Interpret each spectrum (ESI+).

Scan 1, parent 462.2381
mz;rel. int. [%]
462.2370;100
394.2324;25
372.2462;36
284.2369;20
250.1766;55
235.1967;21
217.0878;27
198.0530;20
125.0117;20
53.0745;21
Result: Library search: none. Formula: undetermined. RT = 6.8 min

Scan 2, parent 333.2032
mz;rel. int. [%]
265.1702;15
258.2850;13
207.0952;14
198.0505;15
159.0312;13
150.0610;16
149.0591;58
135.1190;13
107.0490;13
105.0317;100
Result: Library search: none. Formula: undetermined. RT = 5.5 min

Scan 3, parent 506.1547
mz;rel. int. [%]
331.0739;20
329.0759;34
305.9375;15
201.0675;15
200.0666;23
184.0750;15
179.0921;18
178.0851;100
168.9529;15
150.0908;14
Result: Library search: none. Formula: undetermined. RT = 6.8 min

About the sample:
Sample origin: Porites
Mass spectrometer: maXis
Study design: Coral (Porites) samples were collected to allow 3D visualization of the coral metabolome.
Sample: material: coral tissue
Title: 3D Coral Metabolomics
Tags: coral
MassIVE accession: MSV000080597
